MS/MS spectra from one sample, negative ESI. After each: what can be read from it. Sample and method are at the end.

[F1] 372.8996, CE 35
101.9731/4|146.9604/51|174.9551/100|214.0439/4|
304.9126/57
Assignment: Reads as inorganic or metal-containing ion. (p = 0.80). Retention 10.7 min.

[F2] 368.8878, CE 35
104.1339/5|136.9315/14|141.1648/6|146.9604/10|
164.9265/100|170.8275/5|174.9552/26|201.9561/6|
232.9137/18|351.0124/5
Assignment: Reads as inorganic or metal-containing ion. (p = 0.80) The spectrum may be mixed. Retention 10.7 min.

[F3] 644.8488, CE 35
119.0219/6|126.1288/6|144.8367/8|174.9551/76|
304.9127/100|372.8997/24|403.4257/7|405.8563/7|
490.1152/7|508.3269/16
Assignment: Reads as inorganic or metal-containing ion. (p = 0.80). Retention 10.7 min.

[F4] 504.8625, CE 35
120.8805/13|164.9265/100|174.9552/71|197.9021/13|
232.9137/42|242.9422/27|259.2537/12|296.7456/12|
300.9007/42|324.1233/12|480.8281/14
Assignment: Reads as inorganic or metal-containing ion. (p = 0.80). Retention 10.7 min.

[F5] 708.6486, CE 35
83.9897/4|174.9555/7|232.9145/5|242.9431/5|
363.3627/5 = C25H47O-|368.8915/4|406.4069/22 = C27H52NO-|531.6598/4|
583.4991/5|603.0085/4|614.6229/5 = C42H80NO-|662.6484/100 = C43H84NO3-
Assignment: Tentative composition C44H86NO5-. This scan alone may not settle the call. (p = 0.73). Retention 10.7 min.

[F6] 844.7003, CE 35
254.2472/16 = C16H32NO-|280.2632/4 = C18H34NO-|296.2576/8 = C18H34NO2-|322.2734/6 = C20H36NO2-|
469.4024/7 = C32H53O2-|481.4029/11 = C33H53O2-|798.6949/100 = C51H92NO5-
Assignment: Tentative composition C52H94NO7-. (p = 0.86). Retention 10.8 min.

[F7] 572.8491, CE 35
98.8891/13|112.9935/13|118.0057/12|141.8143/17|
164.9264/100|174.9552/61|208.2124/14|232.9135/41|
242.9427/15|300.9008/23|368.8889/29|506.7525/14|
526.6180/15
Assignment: Reads as inorganic or metal-containing ion. (p = 0.80). Retention 10.8 min.

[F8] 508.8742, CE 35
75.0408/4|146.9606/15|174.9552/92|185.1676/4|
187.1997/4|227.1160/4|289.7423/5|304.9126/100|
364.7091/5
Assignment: Reads as inorganic or metal-containing ion. (p = 0.80). Retention 10.8 min.

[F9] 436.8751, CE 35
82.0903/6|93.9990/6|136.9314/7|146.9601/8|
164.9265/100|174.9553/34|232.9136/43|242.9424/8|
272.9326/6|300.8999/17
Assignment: Reads as inorganic or metal-containing ion. (p = 0.80). Retention 10.8 min.

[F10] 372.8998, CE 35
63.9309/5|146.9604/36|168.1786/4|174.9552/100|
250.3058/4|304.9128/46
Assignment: Reads as inorganic or metal-containing ion. (p = 0.80). Retention 10.8 min.

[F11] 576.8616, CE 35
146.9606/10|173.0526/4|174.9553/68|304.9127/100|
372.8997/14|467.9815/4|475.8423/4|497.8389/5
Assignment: Reads as inorganic or metal-containing ion. (p = 0.80). Retention 10.8 min.

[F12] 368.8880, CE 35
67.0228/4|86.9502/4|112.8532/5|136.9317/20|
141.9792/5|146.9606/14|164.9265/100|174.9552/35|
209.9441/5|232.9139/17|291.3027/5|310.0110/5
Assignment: Reads as inorganic or metal-containing ion. (p = 0.80) The spectrum may be mixed. Retention 10.8 min.

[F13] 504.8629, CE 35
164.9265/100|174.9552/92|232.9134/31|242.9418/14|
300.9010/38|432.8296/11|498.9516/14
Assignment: Reads as inorganic or metal-containing ion. (p = 0.80). Retention 10.8 min.

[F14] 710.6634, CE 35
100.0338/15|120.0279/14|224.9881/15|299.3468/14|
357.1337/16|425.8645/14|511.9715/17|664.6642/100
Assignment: Probably Cer 43:0;O2, C43H87NO3, as [M+HCOO]-. Retention 10.8 min.

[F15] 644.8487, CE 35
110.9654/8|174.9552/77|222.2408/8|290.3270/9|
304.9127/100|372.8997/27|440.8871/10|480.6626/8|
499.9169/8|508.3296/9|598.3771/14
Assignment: Reads as inorganic or metal-containing ion. (p = 0.80). Retention 10.8 min.

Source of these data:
Species: Homo sapiens
Mass spectrometer: Obitrap ID-X Tribrid
Run details: method: HILIC, negative ESI, metabolomics; material: tibial bone; time: 834 days post-mortem; clinical group: deceased body donor; decomposition stage: Skeletonised
Project: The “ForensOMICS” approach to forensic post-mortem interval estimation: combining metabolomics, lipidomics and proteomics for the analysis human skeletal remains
